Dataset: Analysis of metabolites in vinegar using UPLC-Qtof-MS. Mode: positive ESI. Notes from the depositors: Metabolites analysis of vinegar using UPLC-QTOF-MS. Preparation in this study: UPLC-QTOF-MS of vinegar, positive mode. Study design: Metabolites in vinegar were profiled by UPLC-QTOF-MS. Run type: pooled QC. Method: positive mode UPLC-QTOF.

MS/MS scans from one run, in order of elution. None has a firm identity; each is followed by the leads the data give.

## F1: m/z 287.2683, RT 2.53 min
62.0602; 12 <C2H8NO+>
85.0978; 23
93.0679; 24 <C7H9+ loss of C9H26N2O2>
119.0806; 52 <C4H11N2O2+ loss of C12H24>
154.0435; 157
187.1069; 9
208.1018; 36
212.2354; 46 <C14H30N+ loss of C2H5NO2>
230.2487; 255 <C14H32NO+ loss of C2H3NO>
270.2450; 21
287.2685; 999 <C16H35N2O2+ (precursor)>
ID: Ion formula probably C16H35N2O2+. (p = 0.55).
Candidates for C16H34N2O2 [M+H]+, with the chance of each: 13% 2-(dodecylamino)ethyl 2-aminoacetate, CCCCCCCCCCCCNCCOC(=O)CN | 5% 2-[2-(dodecylamino)ethoxy]acetamide, CCCCCCCCCCCCNCCOCC(N)=O | 82% something else

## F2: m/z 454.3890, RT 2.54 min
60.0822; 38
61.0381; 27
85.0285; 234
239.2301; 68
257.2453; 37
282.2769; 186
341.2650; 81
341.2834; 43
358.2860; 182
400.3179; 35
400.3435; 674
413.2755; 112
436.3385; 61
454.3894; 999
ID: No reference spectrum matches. Ranked ion formulas (unconfirmed): C27H52NO4+ (score 0.34, explains 67%). Low-mass fragments fit 60.0822 C3H10N+.

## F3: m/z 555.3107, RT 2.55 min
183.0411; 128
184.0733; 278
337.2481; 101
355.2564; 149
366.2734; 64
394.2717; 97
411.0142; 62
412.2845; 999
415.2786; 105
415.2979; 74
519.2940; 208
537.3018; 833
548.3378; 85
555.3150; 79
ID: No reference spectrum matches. Ranked ion formulas (unconfirmed): C24H47N2O12+ (score 0.20, explains 85%). Precursor loses H2O to 537.3018, 2 H2O to 519.2940.

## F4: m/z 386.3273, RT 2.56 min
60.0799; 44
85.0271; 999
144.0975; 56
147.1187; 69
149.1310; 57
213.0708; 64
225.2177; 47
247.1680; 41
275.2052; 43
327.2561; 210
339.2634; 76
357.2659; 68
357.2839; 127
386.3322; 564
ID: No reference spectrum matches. Ranked ion formulas (unconfirmed): C22H44NO4+ (score 0.24, explains 55%). Precursor loses C3H9N to 327.2561.

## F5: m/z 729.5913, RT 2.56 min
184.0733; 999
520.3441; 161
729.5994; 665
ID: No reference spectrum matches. Ranked ion formulas (unconfirmed): C41H81N2O8+ (score 0.15, explains 70%); C48H77N2O3+ (score 0.12, explains 70%); C41H82N2O6P+ (score 0.11, explains 70%).

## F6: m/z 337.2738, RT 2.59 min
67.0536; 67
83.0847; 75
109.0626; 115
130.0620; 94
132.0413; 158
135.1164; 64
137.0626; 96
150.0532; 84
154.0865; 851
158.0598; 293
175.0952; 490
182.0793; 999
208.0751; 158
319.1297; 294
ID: Ion formula probably C21H37O3+. May be an in-source fragment. Much of the strong signal is not assigned to this ion.

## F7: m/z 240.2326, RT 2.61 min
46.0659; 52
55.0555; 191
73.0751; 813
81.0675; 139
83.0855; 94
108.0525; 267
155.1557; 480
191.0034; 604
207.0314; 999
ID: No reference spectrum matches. No formula scored well. Low-mass fragments fit 83.0855 C6H11+, 55.0555 C4H7+, 46.0659 C2H8N+.

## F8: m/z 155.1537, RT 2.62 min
46.0645; 257 <C2H8N+ loss of C7H11N>
55.0534; 330 <C4H7+ loss of C5H12N2>
73.0753; 999 <C3H9N2+ loss of C6H10>
81.0690; 32
83.0844; 143 <C6H11+ loss of C3H8N2>
155.1547; 141 <C9H19N2+ (precursor)>
ID: Ion formula probably C9H19N2+. Likely class: Organonitrogen compounds. (p = 0.73).
Candidates for C9H18N2 [M+H]+, with the chance of each: 27% N'-cyclohexyl-N,N-dimethylmethanimidamide, CN(C)C=NC1CCCCC1 | 73% something else

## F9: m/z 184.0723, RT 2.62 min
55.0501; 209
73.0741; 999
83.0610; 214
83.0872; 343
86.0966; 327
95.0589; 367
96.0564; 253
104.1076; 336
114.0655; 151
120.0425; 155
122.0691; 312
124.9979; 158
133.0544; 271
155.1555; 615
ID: Ion formula C5H15NO4P+; adduct and structure open. This scan alone may not settle the call. Much of the strong signal is not assigned to this ion.

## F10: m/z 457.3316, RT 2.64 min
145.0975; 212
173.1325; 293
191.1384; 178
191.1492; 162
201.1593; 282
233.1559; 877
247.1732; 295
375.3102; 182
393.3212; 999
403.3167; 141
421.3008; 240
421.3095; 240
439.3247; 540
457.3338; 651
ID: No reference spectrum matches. No formula scored well. Precursor loses H2O to 439.3247, 2 H2O to 421.3095.

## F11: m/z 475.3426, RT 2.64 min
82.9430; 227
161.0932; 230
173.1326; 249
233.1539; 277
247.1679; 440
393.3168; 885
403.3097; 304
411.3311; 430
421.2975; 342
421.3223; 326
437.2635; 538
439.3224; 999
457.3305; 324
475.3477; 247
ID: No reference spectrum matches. No formula scored well. Precursor loses H2O to 457.3305, 2 H2O to 439.3224, CH2O2 + H2O to 411.3311.

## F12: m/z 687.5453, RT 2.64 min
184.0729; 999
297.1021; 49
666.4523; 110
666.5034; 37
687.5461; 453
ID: Likely the lipid SM 33:2;O2 (C38H75N2O6P, [M+H]+). (p = 0.80)

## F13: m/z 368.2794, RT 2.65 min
60.0797; 88 <C3H10N+>
81.0677; 158 <C6H9+>
85.0273; 999 <C4H5O2+>
95.0838; 82 <C7H11+>
109.0991; 127 <C8H13+>
147.1167; 74 <C11H15+>
175.1499; 81
201.1629; 151 <C15H21+ loss of C6H17NO4>
215.1833; 89
235.1620; 93
261.1841; 148
281.2275; 153
343.2667; 367
368.2801; 482 <C21H38NO4+ (precursor)>
ID: Ion formula probably C21H38NO4+. (p = 0.55)

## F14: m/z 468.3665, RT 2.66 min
114.0649; 174
151.0570; 57
199.1507; 132
343.2558; 346
396.3053; 139 <C23H42NO4+ loss of C4H8O>
396.3252; 232 <C27H42NO+ loss of H8O4>
397.3150; 999
415.3112; 95
415.3318; 332
ID: Ion formula probably C27H50NO5+. (p = 0.65)

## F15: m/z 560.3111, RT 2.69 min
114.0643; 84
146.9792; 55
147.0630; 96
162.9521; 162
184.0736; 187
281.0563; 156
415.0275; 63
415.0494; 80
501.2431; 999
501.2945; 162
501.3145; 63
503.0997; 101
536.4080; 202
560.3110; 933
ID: Ion formula probably C26H52KNO7P+. This scan alone may not settle the call.

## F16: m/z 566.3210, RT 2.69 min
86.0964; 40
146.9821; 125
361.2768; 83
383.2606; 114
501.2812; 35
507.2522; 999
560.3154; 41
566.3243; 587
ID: Ion formula C28H50NNaO7P+; adduct and structure open.

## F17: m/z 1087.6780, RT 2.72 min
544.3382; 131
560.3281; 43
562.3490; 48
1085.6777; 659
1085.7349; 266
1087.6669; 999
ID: Ion formula probably C56H101N2O14P2+. This ion alone may not settle the call.

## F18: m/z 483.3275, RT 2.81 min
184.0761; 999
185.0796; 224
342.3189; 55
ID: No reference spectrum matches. No formula scored well.

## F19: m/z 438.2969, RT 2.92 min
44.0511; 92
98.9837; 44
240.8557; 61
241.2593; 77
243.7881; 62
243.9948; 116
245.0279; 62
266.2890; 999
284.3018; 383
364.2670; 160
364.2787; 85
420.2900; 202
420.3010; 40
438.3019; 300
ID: Ion formula C21H45NO6P+; adduct and structure open.

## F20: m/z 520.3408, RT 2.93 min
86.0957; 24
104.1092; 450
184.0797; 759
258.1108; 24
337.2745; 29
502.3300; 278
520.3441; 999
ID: Ion formula probably C26H51NO7P+. This ion alone may not settle the call.

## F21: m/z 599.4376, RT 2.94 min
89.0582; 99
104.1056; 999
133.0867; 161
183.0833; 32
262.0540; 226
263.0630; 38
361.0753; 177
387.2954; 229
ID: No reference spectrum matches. No formula scored well. Low-mass fragments fit 104.1056 C5H14NO+, 89.0582 C4H9O2+. Often a marker: 104.1056 (choline); isomers are possible.

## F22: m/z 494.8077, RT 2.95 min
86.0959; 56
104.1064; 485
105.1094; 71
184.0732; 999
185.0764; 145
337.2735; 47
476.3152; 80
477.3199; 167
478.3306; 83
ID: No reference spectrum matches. No formula scored well. Low-mass fragments fit 104.1064 C5H14NO+, 86.0959 C5H12N+. Often a marker: 104.1064 (choline); isomers are possible.

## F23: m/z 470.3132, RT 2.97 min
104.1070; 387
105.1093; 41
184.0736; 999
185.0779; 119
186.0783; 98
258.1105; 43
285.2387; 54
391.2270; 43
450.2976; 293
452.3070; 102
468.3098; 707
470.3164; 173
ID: Ion formula C22H47NO7P+; adduct and structure open. The selected precursor is its M+2 isotope peak. (p = 0.91)

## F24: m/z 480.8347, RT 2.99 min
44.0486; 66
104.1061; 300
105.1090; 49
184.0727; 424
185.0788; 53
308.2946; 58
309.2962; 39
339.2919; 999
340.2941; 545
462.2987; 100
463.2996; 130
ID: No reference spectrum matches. No formula scored well. Low-mass fragments fit 104.1061 C5H14NO+, 44.0486 C2H6N+. Often a marker: 104.1061 (choline); isomers are possible.

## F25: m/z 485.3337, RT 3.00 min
104.1059; 999 <C5H14NO+>
105.1093; 357
106.1114; 173
184.0722; 650 <C5H15NO4P+>
185.0746; 320
186.0790; 361
187.0745; 54 <C12H11O2+>
341.3083; 60
343.3114; 109
408.2509; 53 <C19H39NO6P+ loss of C3H11NO>
466.3162; 191
466.3321; 85
467.3248; 304 <C22H48N2O6P+ loss of H2O>
485.3271; 486
ID: A weak lead: LPC 14:0, C22H46NO7P, [M+NH4]+. (p = 0.55)

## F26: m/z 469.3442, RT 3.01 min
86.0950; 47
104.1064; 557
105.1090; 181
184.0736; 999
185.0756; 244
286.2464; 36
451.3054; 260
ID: A weak lead: LPC O-15:0, C23H50NO6P, [M+H]+. The selected precursor is its M+1 isotope peak. (p = 0.69)

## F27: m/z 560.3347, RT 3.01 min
104.1060; 88 <C5H14NO+>
182.0846; 22
184.0742; 51
202.9779; 27
216.0600; 18 <C5H15NO6P+>
262.0530; 102
299.2655; 16
330.2757; 26 <C22H36NO+>
361.2723; 167 <C23H37O3+ loss of C5H14NO5P>
459.2477; 92 <C23H40O7P+ loss of C5H11NO>
484.2801; 15 <C25H43NO6P+ loss of C3H8O2>
502.2966; 18 <C25H45NO7P+ loss of C3H6O>
542.3270; 80 <C28H49NO7P+ loss of H2O>
560.3352; 999 <C28H51NO8P+ (precursor)>
ID: Likely the lipid LPC 20:4;O (C28H50NO8P, [M+H]+). This scan alone may not settle the call. (p = 0.76)

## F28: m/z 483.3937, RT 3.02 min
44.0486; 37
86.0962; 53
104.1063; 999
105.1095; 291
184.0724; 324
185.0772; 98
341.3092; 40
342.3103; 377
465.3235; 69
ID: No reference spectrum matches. No formula scored well. Low-mass fragments fit 104.1063 C5H14NO+, 86.0962 C5H12N+. Often a marker: 104.1063 (choline); isomers are possible.

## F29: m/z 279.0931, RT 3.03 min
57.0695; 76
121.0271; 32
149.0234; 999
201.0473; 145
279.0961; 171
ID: Ion formula C18H16OP+; adduct and structure open. Much of the strong signal is not assigned to this ion.
